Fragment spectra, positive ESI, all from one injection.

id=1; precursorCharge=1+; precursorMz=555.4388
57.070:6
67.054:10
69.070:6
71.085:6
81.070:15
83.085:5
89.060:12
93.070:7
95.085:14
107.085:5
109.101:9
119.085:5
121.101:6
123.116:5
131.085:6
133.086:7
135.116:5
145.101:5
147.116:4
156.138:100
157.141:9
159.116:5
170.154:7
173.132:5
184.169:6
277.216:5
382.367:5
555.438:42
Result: Tentative composition C36H59O4+. This scan alone may not settle the call. Eluted at 8.4 min.

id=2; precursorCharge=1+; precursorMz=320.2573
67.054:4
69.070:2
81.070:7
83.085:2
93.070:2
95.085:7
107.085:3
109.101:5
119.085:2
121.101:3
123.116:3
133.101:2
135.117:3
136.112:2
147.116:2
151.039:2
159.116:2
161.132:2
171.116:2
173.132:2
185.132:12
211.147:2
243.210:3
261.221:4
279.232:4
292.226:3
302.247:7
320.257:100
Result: Composition C20H34NO2+; not identified further. Eluted at 6.4 min.
Annotated peaks: 320.257: C20H34NO2+ (precursor) | 302.247: C20H32NO+ | 292.226: C18H30NO2+ | 279.232: C18H31O2+ | 261.221: C18H29O+ | 243.210: C18H27+ | 173.132: C13H17+ | 171.116: C13H15+ | 161.132: C12H17+ | 159.116: C12H15+ | 147.116: C11H15+ | 136.112: C9H14N+ | 135.117: C10H15+ | 133.101: C10H13+ | 123.116: C9H15+ | 119.085: C9H11+ | 109.101: C8H13+ | 107.085: C8H11+ | 95.085: C7H11+ | 93.070: C7H9+ | 83.085: C6H11+ | 81.070: C6H9+ | 69.070: C5H9+ | 67.054: C5H7+

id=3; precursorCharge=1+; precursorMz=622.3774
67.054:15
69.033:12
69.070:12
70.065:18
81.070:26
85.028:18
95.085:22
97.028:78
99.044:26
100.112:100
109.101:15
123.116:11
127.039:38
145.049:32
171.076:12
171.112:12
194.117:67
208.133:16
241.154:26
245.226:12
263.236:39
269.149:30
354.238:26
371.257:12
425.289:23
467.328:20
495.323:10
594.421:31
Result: Tentative composition C30H56NO12+. This scan alone may not settle the call. Eluted at 6.4 min.
Annotated peaks: 425.289: C24H41O6+ | 354.238: C20H34O5+• | 263.236: C18H31O+ | 245.226: C18H29+ | 208.133: C12H18NO2+ | 194.117: C11H16NO2+ | 145.049: C6H9O4+ | 127.039: C6H7O3+ | 123.116: C9H15+ | 109.101: C8H13+ | 99.044: C5H7O2+ | 97.028: C5H5O2+ | 95.085: C7H11+ | 85.028: C4H5O2+ | 81.070: C6H9+ | 69.070: C5H9+ | 69.033: C4H5O+ | 67.054: C5H7+

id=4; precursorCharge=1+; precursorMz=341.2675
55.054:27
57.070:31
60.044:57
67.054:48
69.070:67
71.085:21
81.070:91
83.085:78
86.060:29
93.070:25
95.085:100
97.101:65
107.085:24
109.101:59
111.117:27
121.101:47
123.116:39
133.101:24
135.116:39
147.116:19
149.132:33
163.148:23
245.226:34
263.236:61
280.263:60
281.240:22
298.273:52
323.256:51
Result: Ion C20H37O4+, likely [M+H]+ of C20H36O4; structure open. Eluted at 7.6 min.
Annotated peaks: 323.256: C20H35O3+ | 263.236: C18H31O+ | 245.226: C18H29+ | 163.148: C12H19+ | 149.132: C11H17+ | 147.116: C11H15+ | 135.116: C10H15+ | 133.101: C10H13+ | 123.116: C9H15+ | 111.117: C8H15+ | 109.101: C8H13+ | 107.085: C8H11+ | 97.101: C7H13+ | 95.085: C7H11+ | 93.070: C7H9+ | 83.085: C6H11+ | 81.070: C6H9+ | 71.085: C5H11+ | 69.070: C5H9+ | 67.054: C5H7+ | 57.070: C4H9+ | 55.054: C4H7+

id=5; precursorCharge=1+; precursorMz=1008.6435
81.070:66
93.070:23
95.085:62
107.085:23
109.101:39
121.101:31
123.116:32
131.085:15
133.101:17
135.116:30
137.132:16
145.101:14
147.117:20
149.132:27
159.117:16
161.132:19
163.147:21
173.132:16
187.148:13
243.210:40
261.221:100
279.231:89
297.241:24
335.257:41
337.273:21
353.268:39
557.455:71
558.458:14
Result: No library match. No confident formula. Small ions: 173.132 C13H17+, 163.147 C12H19+, 161.132 C12H17+, 159.117 C12H15+, 149.132 C11H17+, 147.117 C11H15+, 145.101 C11H13+, 137.132 C10H17+, 135.116 C10H15+, 133.101 C10H13+, 131.085 C10H11+, 123.116 C9H15+, 109.101 C8H13+, 107.085 C8H11+, 95.085 C7H11+, 93.070 C7H9+, 81.070 C6H9+. Eluted at 7.2 min.

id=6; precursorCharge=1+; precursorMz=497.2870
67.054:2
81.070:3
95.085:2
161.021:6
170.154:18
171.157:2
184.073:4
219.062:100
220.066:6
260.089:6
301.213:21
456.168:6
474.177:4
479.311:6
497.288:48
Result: Tentative composition C28H42NaO6+. Eluted at 7.7 min.
Annotated peaks: 497.288: C28H42NaO6+ (precursor) | 301.213: C18H30NaO2+ | 219.062: C10H12NaO4+ | 161.021: C7H6NaO3+

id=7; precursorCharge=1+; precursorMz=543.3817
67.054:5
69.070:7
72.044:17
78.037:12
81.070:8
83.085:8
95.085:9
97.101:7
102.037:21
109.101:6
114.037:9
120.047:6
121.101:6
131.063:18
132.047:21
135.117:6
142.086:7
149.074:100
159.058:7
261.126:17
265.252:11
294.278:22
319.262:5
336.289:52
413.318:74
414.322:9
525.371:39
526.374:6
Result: Ion C29H55N2O5S+, likely [M+H]+ of C29H54N2O5S; structure open. Class: Fatty Acyls. Eluted at 8.2 min.
Ranked candidates for C29H54N2O5S [M+H]+: 0.17 CCCCCCCCC=CCCCCCCCC(=O)SCCNC(=O)CCNC(=O)C(O)C(C)(C)CO (in silico) | 0.83 not listed
Annotated peaks: 525.371: C29H53N2O4S+ | 413.318: C23H45N2O2S+ | 336.289: C21H38NO2+ | 319.262: C21H35O2+ | 294.278: C19H36NO+ | 265.252: C18H33O+ | 159.058: C6H11N2OS+ | 149.074: C5H13N2OS+ | 142.086: C7H12NO2+ | 135.117: C10H15+ | 132.047: C5H10NOS+ | 131.063: C5H11N2S+ | 120.047: C4H10NOS+ | 114.037: C5H8NS+ | 109.101: C8H13+ | 102.037: C4H8NS+ | 97.101: C7H13+ | 95.085: C7H11+ | 83.085: C6H11+ | 81.070: C6H9+ | 78.037: C2H8NS+ | 72.044: C3H6NO+ | 69.070: C5H9+ | 67.054: C5H7+

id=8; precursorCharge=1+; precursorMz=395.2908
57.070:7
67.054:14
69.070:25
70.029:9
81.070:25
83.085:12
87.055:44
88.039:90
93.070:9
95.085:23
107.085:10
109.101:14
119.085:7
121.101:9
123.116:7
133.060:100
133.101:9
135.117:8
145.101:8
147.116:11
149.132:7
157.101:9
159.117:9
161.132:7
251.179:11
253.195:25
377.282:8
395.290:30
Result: Tentatively the lipid FA 18:2 amide of asparagine (C22H38N2O4, [M+H]+). Eluted at 6.7 min.
Annotated peaks: 395.290: C22H39N2O4+ (precursor) | 253.195: C19H25+ | 251.179: C19H23+ | 161.132: C12H17+ | 159.117: C12H15+ | 157.101: C12H13+ | 149.132: C11H17+ | 147.116: C11H15+ | 145.101: C11H13+ | 135.117: C10H15+ | 133.101: C10H13+ | 133.060: C4H9N2O3+ | 123.116: C9H15+ | 119.085: C9H11+ | 109.101: C8H13+ | 107.085: C8H11+ | 95.085: C7H11+ | 93.070: C7H9+ | 88.039: C3H6NO2+ | 87.055: C3H7N2O+ | 83.085: C6H11+ | 81.070: C6H9+ | 70.029: C3H4NO+ | 69.070: C5H9+ | 67.054: C5H7+ | 57.070: C4H9+

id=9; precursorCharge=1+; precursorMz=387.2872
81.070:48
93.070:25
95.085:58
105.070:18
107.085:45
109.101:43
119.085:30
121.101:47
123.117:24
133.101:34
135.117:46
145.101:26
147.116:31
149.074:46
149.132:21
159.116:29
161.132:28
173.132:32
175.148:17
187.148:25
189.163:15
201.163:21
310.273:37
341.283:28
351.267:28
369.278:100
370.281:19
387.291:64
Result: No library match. No confident formula. Mass differences fit H2O to 369.278, 2 H2O to 351.267, CH2O2 to 341.283. Small ions: 173.132 C13H17+, 161.132 C12H17+, 159.116 C12H15+, 149.132 C11H17+, 147.116 C11H15+, 145.101 C11H13+, 135.117 C10H15+, 133.101 C10H13+, 123.117 C9H15+, 119.085 C9H11+, 109.101 C8H13+, 107.085 C8H11+, 105.070 C8H9+, 95.085 C7H11+, 93.070 C7H9+, 81.070 C6H9+. Eluted at 7.3 min.

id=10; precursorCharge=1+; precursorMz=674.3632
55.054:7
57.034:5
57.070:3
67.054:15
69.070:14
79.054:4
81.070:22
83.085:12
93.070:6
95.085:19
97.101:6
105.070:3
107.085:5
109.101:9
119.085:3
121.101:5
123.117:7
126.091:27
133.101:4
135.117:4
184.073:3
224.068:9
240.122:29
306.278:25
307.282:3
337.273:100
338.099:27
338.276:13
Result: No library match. No confident formula. Small ions: 126.091 C7H12NO+, 123.117 C9H15+, 109.101 C8H13+, 97.101 C7H13+, 95.085 C7H11+, 93.070 C7H9+, 83.085 C6H11+, 81.070 C6H9+, 69.070 C5H9+, 67.054 C5H7+, 55.054 C4H7+. Eluted at 6.6 min.

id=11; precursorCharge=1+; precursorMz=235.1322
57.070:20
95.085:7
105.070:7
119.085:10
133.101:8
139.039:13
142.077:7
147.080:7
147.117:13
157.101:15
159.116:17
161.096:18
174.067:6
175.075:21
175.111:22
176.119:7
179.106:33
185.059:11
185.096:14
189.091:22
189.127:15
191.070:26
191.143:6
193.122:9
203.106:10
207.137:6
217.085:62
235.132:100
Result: Composition C14H19O3+; not identified further. Eluted at 7.7 min.
Annotated peaks: 235.132: C14H19O3+ (precursor) | 207.137: C13H19O2+ | 203.106: C13H15O2+ | 193.122: C12H17O2+ | 191.143: C13H19O+ | 191.070: C11H11O3+ | 189.127: C13H17O+ | 189.091: C12H13O2+ | 185.096: C13H13O+ | 179.106: C11H15O2+ | 176.119: C12H16O+• | 175.111: C12H15O+ | 175.075: C11H11O2+ | 174.067: C11H10O2+• | 161.096: C11H13O+ | 159.116: C12H15+ | 157.101: C12H13+ | 147.117: C11H15+ | 147.080: C10H11O+ | 142.077: C11H10+• | 139.039: C7H7O3+ | 133.101: C10H13+ | 119.085: C9H11+ | 105.070: C8H9+ | 95.085: C7H11+ | 57.070: C4H9+

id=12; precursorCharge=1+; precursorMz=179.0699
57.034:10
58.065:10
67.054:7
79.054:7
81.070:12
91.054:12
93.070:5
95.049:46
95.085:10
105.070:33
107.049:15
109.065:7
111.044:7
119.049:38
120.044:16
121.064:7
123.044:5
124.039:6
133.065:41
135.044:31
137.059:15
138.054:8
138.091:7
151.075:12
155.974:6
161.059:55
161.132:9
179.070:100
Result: Ion C10H11O3+, likely [M+H]+ of C10H10O3; structure open. Eluted at 8.3 min.
Annotated peaks: 179.070: C10H11O3+ (precursor) | 161.059: C10H9O2+ | 151.075: C9H11O2+ | 137.059: C8H9O2+ | 135.044: C8H7O2+ | 133.065: C9H9O+ | 123.044: C7H7O2+ | 121.064: C8H9O+ | 119.049: C8H7O+ | 111.044: C6H7O2+ | 109.065: C7H9O+ | 107.049: C7H7O+ | 105.070: C8H9+ | 95.085: C7H11+ | 95.049: C6H7O+ | 93.070: C7H9+ | 91.054: C7H7+ | 81.070: C6H9+ | 79.054: C6H7+ | 67.054: C5H7+ | 57.034: C3H5O+

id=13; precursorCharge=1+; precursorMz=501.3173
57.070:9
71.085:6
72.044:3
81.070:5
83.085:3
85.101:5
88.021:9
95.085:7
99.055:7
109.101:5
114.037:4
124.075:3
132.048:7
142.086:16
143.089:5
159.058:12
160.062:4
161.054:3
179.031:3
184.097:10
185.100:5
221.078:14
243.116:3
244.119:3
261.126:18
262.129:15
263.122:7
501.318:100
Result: Tentative composition C28H46NaO6+. This ion alone may not settle the call. Eluted at 8.1 min.

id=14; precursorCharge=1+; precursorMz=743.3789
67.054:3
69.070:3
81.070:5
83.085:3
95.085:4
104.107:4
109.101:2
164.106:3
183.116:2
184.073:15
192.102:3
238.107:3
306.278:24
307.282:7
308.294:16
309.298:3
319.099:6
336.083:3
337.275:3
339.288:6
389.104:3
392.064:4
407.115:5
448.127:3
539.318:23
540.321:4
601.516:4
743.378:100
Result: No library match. No confident formula. Small ions: 164.106 C10H14NO+, 109.101 C8H13+, 104.107 C5H14NO+, 95.085 C7H11+, 83.085 C6H11+, 81.070 C6H9+, 69.070 C5H9+, 67.054 C5H7+. Possible markers: 104.107 (choline). Eluted at 6.3 min.

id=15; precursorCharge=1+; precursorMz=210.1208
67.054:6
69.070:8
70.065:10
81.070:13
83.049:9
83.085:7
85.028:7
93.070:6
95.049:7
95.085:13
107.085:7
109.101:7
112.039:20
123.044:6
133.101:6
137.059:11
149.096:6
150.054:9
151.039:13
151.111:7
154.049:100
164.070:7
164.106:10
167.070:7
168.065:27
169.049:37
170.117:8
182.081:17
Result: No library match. No confident formula. Small ions: 85.028 C4H5O2+, 83.085 C6H11+, 83.049 C5H7O+, 81.070 C6H9+, 70.065 C4H8N+, 69.070 C5H9+, 67.054 C5H7+. Eluted at 7.2 min.

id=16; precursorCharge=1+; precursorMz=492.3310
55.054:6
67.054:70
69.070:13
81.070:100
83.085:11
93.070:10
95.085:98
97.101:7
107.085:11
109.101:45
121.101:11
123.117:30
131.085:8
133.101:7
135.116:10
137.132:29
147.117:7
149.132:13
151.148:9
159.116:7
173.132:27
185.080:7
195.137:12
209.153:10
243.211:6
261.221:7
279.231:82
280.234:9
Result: Ion C28H46NO6+, likely [M+NH4]+ of C28H42O6; structure open. Eluted at 7.9 min.
Annotated peaks: 279.231: C18H31O2+ | 261.221: C18H29O+ | 243.211: C18H27+ | 209.153: C13H21O2+ | 195.137: C12H19O2+ | 185.080: C9H13O4+ | 173.132: C13H17+ | 159.116: C12H15+ | 151.148: C11H19+ | 149.132: C11H17+ | 147.117: C11H15+ | 137.132: C10H17+ | 135.116: C10H15+ | 133.101: C10H13+ | 131.085: C10H11+ | 123.117: C9H15+ | 109.101: C8H13+ | 107.085: C8H11+ | 97.101: C7H13+ | 95.085: C7H11+ | 93.070: C7H9+ | 83.085: C6H11+ | 81.070: C6H9+ | 69.070: C5H9+ | 67.054: C5H7+ | 55.054: C4H7+

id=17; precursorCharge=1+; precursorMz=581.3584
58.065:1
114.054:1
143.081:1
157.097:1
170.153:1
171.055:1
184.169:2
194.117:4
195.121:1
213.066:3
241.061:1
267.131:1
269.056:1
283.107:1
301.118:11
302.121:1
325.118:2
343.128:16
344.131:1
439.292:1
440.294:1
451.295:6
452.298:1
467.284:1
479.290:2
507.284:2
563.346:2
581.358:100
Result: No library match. No confident formula. Small ions: 157.097 C7H13N2O2+, 114.054 C5H8NO2+, 58.065 C3H8N+. Eluted at 7.3 min.

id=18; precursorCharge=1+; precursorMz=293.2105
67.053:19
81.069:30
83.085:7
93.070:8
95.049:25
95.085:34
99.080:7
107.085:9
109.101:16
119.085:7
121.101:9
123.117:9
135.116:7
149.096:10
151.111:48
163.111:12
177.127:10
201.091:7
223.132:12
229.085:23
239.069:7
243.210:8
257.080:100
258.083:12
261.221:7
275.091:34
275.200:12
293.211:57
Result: Composition C18H29O3+; not identified further. Eluted at 7.5 min.
Annotated peaks: 293.211: C18H29O3+ (precursor) | 275.200: C18H27O2+ | 223.132: C13H19O3+ | 177.127: C12H17O+ | 163.111: C11H15O+ | 151.111: C10H15O+ | 149.096: C10H13O+ | 135.116: C10H15+ | 123.117: C9H15+ | 119.085: C9H11+ | 109.101: C8H13+ | 107.085: C8H11+ | 99.080: C6H11O+ | 95.085: C7H11+ | 95.049: C6H7O+ | 93.070: C7H9+ | 83.085: C6H11+ | 81.069: C6H9+ | 67.053: C5H7+

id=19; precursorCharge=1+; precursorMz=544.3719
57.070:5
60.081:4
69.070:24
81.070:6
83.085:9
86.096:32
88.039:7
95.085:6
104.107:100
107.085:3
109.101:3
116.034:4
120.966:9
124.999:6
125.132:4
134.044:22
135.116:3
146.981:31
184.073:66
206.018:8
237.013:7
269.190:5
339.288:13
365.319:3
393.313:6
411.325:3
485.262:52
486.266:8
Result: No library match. No confident formula. Small ions: 104.107 C5H14NO+, 95.085 C7H11+, 88.039 C3H6NO2+, 86.096 C5H12N+, 83.085 C6H11+, 81.070 C6H9+, 69.070 C5H9+, 57.070 C4H9+. Possible markers: 104.107 (choline). Eluted at 6.7 min.

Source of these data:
Sample origin: Alternaria
Instrument: Q Exactive
Preparation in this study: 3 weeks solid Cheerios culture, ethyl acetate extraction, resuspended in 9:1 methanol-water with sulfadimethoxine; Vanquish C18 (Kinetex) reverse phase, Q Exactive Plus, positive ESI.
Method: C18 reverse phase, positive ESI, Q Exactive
Time: 3 weeks
Material: fungal culture extract
Extract: ethyl acetate
Title: Chemical and Genetic Fungal Diversity
Accession: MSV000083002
